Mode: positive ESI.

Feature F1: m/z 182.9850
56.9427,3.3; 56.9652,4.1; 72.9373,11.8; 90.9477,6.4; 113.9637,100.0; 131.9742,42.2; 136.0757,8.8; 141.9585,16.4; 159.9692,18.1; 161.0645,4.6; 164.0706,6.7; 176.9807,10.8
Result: Likely inorganic or metal-containing ion. Estimated probability 0.80. RT = 2.6 min

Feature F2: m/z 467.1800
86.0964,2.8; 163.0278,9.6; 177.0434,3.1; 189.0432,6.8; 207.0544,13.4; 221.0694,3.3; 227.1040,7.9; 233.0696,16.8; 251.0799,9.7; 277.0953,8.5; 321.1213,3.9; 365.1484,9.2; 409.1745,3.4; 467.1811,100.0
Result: Mass differences fit C6H10O4 to 321.1213. By mass alone: 86.0964 C5H12N+. Commonly read as 86.0964 (leucine or isoleucine immonium), though other structures fit. RT = 2.6 min

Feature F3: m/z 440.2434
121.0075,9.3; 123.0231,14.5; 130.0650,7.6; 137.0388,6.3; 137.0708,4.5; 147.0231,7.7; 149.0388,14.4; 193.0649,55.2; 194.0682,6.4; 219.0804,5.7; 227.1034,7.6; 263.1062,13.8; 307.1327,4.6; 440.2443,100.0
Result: By mass alone: 130.0650 C9H8N+. RT = 2.6 min

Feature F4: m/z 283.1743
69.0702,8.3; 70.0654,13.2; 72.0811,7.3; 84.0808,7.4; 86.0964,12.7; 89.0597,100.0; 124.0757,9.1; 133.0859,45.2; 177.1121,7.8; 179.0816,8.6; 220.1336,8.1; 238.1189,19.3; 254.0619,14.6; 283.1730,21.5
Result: By mass alone: 89.0597 C4H9O2+, 86.0964 C5H12N+, 84.0808 C5H10N+, 72.0811 C4H10N+, 70.0654 C4H8N+, 69.0702 C5H9+. Commonly read as 89.0597 (polyethylene glycol unit), though other structures fit. RT = 2.6 min

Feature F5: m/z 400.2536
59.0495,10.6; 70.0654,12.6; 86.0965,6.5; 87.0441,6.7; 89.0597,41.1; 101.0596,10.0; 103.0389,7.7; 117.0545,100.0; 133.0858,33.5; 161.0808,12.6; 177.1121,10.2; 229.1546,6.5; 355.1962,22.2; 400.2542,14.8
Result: Likely formula C17H34O9 ([M+NH4]+, ion C17H38NO9+). Class: Carboxylic acids and derivatives. Estimated probability 0.85. RT = 2.6 min.
Ranked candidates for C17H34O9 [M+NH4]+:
  CCOCCOCCOCCOCCOCCOCCOCC(=O)OC: 0.50
  CCOC(=O)CCOCCOCCOCCOCCOCCOCCO: 0.14
  not listed: 0.36
Peak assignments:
  59.0495: C3H7O+
  87.0441: C4H7O2+
  89.0597: C4H9O2+
  101.0596: C5H9O2+
  103.0389: C4H7O3+
  117.0545: C5H9O3+
  161.0808: C7H13O4+
  177.1121: C8H17O4+
  355.1962: C15H31O9+ (C2H7N lost)
  400.2542: C17H38NO9+ (precursor)

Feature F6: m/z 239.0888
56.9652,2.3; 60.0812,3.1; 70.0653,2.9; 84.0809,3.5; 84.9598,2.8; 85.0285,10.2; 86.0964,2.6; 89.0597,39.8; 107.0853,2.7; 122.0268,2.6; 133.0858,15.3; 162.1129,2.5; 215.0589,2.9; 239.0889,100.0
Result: Best ion formula, uncertain: C10H16NaO5+. Estimated probability 0.55. RT = 2.7 min.
Peak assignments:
  85.0285: C4H5O2+ (C6H11NaO3 lost)
  89.0597: C4H9O2+ (C6H7NaO3 lost)
  107.0853: C8H11+ (C2H5NaO5 lost)
  239.0889: C10H16NaO5+ (precursor)

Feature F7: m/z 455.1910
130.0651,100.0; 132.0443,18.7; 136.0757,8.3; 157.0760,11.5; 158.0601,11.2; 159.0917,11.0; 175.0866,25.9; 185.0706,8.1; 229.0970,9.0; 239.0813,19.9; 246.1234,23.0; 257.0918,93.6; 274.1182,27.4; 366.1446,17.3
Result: Likely formula C23H26N4O6 ([M+H]+, ion C23H27N4O6+). Estimated probability 0.77. RT = 2.7 min.
Peak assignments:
  130.0651: C9H8N+
  132.0443: C8H6NO+
  136.0757: C8H10NO+
  157.0760: C10H9N2+
  158.0601: C10H8NO+
  159.0917: C10H11N2+
  175.0866: C10H11N2O+
  185.0706: C11H9N2O+
  229.0970: C13H13N2O2+
  239.0813: C14H11N2O2+
  246.1234: C13H16N3O2+
  257.0918: C14H13N2O3+ (C9H14N2O3 lost)
  274.1182: C14H16N3O3+ (C9H11NO3 lost)
  366.1446: C20H20N3O4+ (C3H7NO2 lost)

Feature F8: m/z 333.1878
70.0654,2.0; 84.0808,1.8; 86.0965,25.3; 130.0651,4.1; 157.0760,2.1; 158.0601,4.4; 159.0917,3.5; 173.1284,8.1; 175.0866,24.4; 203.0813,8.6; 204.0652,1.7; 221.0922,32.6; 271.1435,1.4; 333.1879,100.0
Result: By mass alone: 130.0651 C9H8N+, 86.0965 C5H12N+, 84.0808 C5H10N+, 70.0654 C4H8N+. Commonly read as 86.0965 (leucine or isoleucine immonium), though other structures fit. RT = 2.7 min

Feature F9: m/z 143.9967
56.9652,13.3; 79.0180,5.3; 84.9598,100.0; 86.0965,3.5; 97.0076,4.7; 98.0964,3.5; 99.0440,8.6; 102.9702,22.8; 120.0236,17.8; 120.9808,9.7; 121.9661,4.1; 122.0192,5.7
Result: Likely inorganic or metal-containing ion. Estimated probability 0.80. RT = 2.7 min

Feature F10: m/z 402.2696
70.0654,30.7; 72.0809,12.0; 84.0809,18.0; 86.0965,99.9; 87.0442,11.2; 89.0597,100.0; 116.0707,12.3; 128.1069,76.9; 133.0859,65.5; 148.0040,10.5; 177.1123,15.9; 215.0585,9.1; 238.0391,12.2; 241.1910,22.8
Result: Composition C17H40NO9+; not identified further. Class: Organooxygen compounds. This scan alone may not settle the call. Estimated probability 0.93. RT = 2.7 min.
Peak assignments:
  87.0442: C4H7O2+
  89.0597: C4H9O2+
  177.1123: C8H17O4+

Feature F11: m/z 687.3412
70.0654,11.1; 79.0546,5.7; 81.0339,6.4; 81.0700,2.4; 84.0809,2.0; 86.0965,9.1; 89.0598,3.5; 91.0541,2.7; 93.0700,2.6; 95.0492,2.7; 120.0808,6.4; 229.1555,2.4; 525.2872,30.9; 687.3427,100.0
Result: Mass differences fit C6H10O5 to 525.2872. By mass alone: 120.0808 C8H10N+, 93.0700 C7H9+, 91.0541 C7H7+, 89.0598 C4H9O2+, 86.0965 C5H12N+, 84.0809 C5H10N+, 81.0700 C6H9+, 81.0339 C5H5O+, 79.0546 C6H7+, 70.0654 C4H8N+. Commonly read as 120.0808 (phenylalanine immonium), 86.0965 (leucine or isoleucine immonium), 70.0654 (proline immonium), though other structures fit. RT = 2.7 min

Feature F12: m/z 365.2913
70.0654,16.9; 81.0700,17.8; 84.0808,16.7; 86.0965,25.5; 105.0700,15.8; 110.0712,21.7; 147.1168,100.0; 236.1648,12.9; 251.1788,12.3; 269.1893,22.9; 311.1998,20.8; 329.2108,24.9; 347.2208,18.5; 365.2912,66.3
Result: By mass alone: 147.1168 C11H15+, 105.0700 C8H9+, 86.0965 C5H12N+, 84.0808 C5H10N+, 81.0700 C6H9+, 70.0654 C4H8N+. Commonly read as 86.0965 (leucine or isoleucine immonium), 84.0808 (lysine or pipecolate immonium), 70.0654 (proline immonium), though other structures fit. RT = 2.7 min

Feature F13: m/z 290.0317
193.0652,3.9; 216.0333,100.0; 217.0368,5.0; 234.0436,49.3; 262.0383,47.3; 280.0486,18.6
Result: Probably not a sample metabolite as such: calcium adduct ion, CaC12H12NO5+. Estimated probability 0.55. RT = 2.7 min

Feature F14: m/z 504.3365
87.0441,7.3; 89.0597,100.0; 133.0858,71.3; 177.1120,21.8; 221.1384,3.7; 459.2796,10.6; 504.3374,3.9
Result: Tentatively CCOCCOCCOCCOCCOCCOCCOCCOCCOCCOCCO (C22H46O11, [M+NH4]+). Class: Organooxygen compounds. Estimated probability 0.64. RT = 2.7 min.
Ranked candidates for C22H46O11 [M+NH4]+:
  CCOCCOCCOCCOCCOCCOCCOCCOCCOCCOCCO: 0.64
  OCCOCCOCCOCCOCCCCOCCOCCOCCOCCOCCO: 0.03
  not listed: 0.33
Peak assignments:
  87.0441: C4H7O2+
  89.0597: C4H9O2+
  177.1120: C8H17O4+
  459.2796: C20H43O11+ (C2H7N lost)
  504.3374: C22H50NO11+ (precursor)

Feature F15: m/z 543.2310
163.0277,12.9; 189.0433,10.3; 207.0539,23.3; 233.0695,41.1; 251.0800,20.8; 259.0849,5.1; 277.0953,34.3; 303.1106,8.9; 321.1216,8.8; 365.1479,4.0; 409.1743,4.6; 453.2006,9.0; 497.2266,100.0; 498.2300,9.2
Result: Best ion formula, uncertain: C26H36N2NaO9+. This ion alone may not settle the call. Estimated probability 0.68. RT = 2.7 min.
Peak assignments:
  189.0433: C11H6N2Na+
  207.0539: C11H8N2NaO+
  233.0695: C13H10N2NaO+
  259.0849: C15H12N2NaO+
  277.0953: C15H14N2NaO2+
  303.1106: C17H16N2NaO2+
  321.1216: C17H18N2NaO3+
  365.1479: C19H22N2NaO4+ (C7H14O5 lost)
  497.2266: C25H34N2NaO7+ (CH2O2 lost)

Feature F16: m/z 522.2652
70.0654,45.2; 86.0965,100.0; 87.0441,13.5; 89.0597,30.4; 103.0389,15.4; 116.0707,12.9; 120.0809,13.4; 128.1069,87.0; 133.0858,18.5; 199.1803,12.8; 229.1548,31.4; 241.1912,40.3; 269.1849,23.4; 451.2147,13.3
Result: Likely formula C22H39N3O11 ([M+H]+, ion C22H40N3O11+). Estimated probability 0.87. RT = 2.8 min.
Peak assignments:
  70.0654: C4H8N+
  86.0965: C5H12N+
  87.0441: C4H7O2+
  89.0597: C4H9O2+
  103.0389: C4H7O3+
  116.0707: C5H10NO2+
  120.0809: C8H10N+
  128.1069: C7H14NO+
  199.1803: C11H23N2O+
  229.1548: C11H21N2O3+
  241.1912: C13H25N2O2+
  269.1849: C14H25N2O3+

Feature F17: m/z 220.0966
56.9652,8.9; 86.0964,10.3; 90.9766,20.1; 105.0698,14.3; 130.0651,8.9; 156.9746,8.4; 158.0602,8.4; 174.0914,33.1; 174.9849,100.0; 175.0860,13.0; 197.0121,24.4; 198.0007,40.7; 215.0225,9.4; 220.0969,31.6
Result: Best ion formula, uncertain: C12H14NO3+. This scan alone may not settle the call. Some main peaks are unassigned, so the spectrum may be mixed. RT = 2.8 min

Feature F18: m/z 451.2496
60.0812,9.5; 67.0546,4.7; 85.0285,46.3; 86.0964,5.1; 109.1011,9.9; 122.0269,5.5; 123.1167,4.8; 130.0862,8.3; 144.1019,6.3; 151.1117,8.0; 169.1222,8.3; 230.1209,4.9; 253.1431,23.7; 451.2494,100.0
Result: By mass alone: 123.1167 C9H15+, 109.1011 C8H13+, 86.0964 C5H12N+, 85.0285 C4H5O2+, 67.0546 C5H7+, 60.0812 C3H10N+. Commonly read as 85.0285 (the acylcarnitine marker), though other structures fit. RT = 2.8 min

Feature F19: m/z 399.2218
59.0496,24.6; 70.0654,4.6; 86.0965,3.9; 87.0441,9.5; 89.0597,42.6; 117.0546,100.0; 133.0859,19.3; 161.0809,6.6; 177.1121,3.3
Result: Tentatively COC(=O)COCCOCCOCCOCCOCCOCCOCCO (C17H34O10, [M+H]+). Estimated probability 0.59. RT = 2.8 min.
Ranked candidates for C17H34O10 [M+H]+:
  COC(=O)COCCOCCOCCOCCOCCOCCOCCO: 0.59
  O=C(O)CCOCCOCCOCCOCCOCCOCCOCCO: 0.05
  not listed: 0.36
Peak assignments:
  59.0496: C3H7O+
  87.0441: C4H7O2+
  89.0597: C4H9O2+
  117.0546: C5H9O3+
  161.0809: C7H13O4+

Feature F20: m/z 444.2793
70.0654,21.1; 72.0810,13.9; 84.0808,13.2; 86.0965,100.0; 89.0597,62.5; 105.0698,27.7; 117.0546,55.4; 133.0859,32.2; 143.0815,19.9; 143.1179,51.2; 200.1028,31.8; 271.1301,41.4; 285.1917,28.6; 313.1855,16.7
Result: Best ion formula, uncertain: C19H42NO10+. This scan alone may not settle the call. Estimated probability 0.74. RT = 2.8 min.
Peak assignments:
  89.0597: C4H9O2+
  105.0698: C8H9+
  117.0546: C5H9O3+
  313.1855: C13H29O8+ (C6H13NO2 lost)

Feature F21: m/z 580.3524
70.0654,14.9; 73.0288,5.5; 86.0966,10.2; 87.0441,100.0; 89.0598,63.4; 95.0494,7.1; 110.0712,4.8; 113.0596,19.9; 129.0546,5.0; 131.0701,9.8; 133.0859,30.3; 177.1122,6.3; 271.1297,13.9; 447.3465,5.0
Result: Best ion formula, uncertain: C24H54NO14+. Estimated probability 0.66. RT = 2.8 min.
Ranked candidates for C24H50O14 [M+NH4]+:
  OCCOCCOCCOCCOCCOCCOCCOCCOCCOCCOCCOCCOO: 0.20
  OCCOCCOCCOCCOCCOCCOOCCOCCOCCOCCOCCOCCO: 0.04
  not listed: 0.76
Peak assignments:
  73.0288: C3H5O2+
  87.0441: C4H7O2+
  89.0598: C4H9O2+
  95.0494: C6H7O+
  113.0596: C6H9O2+
  129.0546: C6H9O3+
  131.0701: C6H11O3+
  177.1122: C8H17O4+

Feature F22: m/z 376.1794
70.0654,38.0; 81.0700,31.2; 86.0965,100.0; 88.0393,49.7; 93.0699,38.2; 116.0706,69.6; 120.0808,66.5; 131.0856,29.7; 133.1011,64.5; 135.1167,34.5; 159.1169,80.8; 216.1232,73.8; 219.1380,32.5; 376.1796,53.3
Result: Best ion formula, uncertain: C17H30NO6S+. Estimated probability 0.50. RT = 2.9 min.
Peak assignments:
  70.0654: C4H8N+
  81.0700: C6H9+
  86.0965: C5H12N+
  88.0393: C3H6NO2+
  93.0699: C7H9+
  116.0706: C5H10NO2+
  120.0808: C8H10N+
  131.0856: C10H11+
  135.1167: C10H15+
  159.1169: C12H15+
  216.1232: C10H18NO4+ (C7H12O2S lost)
  219.1380: C14H19O2+ (C3H11NO4S lost)
  376.1796: C17H30NO6S+ (precursor)

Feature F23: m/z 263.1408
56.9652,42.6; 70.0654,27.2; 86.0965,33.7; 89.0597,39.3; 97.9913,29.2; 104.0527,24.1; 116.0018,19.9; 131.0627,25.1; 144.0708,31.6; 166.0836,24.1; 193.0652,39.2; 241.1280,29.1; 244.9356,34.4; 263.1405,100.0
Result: By mass alone: 89.0597 C4H9O2+, 86.0965 C5H12N+, 70.0654 C4H8N+. Commonly read as 89.0597 (polyethylene glycol unit), 86.0965 (leucine or isoleucine immonium), 70.0654 (proline immonium), though other structures fit. RT = 2.9 min

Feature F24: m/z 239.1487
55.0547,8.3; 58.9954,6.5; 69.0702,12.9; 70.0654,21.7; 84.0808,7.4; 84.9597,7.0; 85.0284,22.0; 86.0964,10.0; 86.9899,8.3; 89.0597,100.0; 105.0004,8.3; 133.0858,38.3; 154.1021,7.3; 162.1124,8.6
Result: By mass alone: 89.0597 C4H9O2+, 86.0964 C5H12N+, 84.0808 C5H10N+, 70.0654 C4H8N+, 55.0547 C4H7+. Commonly read as 89.0597 (polyethylene glycol unit), 70.0654 (proline immonium), though other structures fit. RT = 2.9 min

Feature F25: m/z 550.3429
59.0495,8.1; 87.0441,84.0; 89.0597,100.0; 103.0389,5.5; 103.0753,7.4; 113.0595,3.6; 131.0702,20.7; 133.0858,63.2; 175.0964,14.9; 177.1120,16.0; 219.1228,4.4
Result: Likely formula C23H48O13 ([M+NH4]+, ion C23H52NO13+). Estimated probability 0.88. RT = 2.9 min.
Peak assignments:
  59.0495: C3H7O+
  87.0441: C4H7O2+
  89.0597: C4H9O2+
  103.0389: C4H7O3+
  103.0753: C5H11O2+
  131.0702: C6H11O3+
  175.0964: C8H15O4+
  177.1120: C8H17O4+
  219.1228: C10H19O5+

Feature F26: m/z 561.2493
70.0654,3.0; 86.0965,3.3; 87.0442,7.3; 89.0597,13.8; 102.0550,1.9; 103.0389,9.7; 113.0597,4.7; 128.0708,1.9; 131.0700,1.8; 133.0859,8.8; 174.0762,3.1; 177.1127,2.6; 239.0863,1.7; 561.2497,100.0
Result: By mass alone: 128.0708 C6H10NO2+, 103.0389 C4H7O3+, 102.0550 C4H8NO2+, 89.0597 C4H9O2+, 87.0442 C4H7O2+, 86.0965 C5H12N+, 70.0654 C4H8N+. Commonly read as 89.0597 (polyethylene glycol unit), 86.0965 (leucine or isoleucine immonium), 70.0654 (proline immonium), though other structures fit. Formula candidates: C21H41N2O15+ (100% of fragment height). RT = 2.9 min

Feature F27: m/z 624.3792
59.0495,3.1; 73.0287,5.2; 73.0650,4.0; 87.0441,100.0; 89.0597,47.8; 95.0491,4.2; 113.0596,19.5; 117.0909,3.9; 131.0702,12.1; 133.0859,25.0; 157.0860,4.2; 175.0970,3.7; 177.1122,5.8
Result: Best ion formula, uncertain: C26H58NO15+. This ion alone may not settle the call. Estimated probability 0.62. RT = 2.9 min.
Peak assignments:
  73.0287: C3H5O2+
  87.0441: C4H7O2+
  89.0597: C4H9O2+
  95.0491: C6H7O+
  113.0596: C6H9O2+
  131.0702: C6H11O3+
  157.0860: C8H13O3+
  177.1122: C8H17O4+

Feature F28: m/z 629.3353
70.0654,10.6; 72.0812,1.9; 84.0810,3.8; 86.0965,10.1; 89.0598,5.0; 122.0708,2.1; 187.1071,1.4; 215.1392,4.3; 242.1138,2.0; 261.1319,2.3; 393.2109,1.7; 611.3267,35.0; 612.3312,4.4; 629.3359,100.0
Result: Mass differences fit H2O to 611.3267. By mass alone: 122.0708 C6H8N3+, 89.0598 C4H9O2+, 86.0965 C5H12N+, 84.0810 C5H10N+, 72.0812 C4H10N+, 70.0654 C4H8N+. Commonly read as 86.0965 (leucine or isoleucine immonium), 70.0654 (proline immonium), though other structures fit. Formula candidates: C33H49N4O6S+ (94% of fragment height); C25H45N10O9+ (94% of fragment height). RT = 2.9 min

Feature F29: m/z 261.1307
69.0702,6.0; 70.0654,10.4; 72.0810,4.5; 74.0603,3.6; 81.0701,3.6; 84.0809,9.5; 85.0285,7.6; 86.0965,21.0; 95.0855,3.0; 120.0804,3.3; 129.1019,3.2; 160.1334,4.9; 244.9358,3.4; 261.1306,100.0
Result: By mass alone: 120.0804 C8H10N+, 95.0855 C7H11+, 86.0965 C5H12N+, 84.0809 C5H10N+, 81.0701 C6H9+, 74.0603 C3H8NO+, 72.0810 C4H10N+, 70.0654 C4H8N+, 69.0702 C5H9+. Commonly read as 120.0804 (phenylalanine immonium), 86.0965 (leucine or isoleucine immonium), 84.0809 (lysine or pipecolate immonium), though other structures fit. RT = 2.9 min

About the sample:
Organism or sample type: Homo sapiens
Mass spectrometer: Q Exactive
Study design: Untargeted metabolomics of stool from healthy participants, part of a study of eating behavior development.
Extract: ethanol-water (9:1)
Material: stool
Clinical group: healthy
Method: C18 RP-UHPLC, Q Exactive, positive mode
Project: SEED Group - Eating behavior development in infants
Keywords: Metabolomics
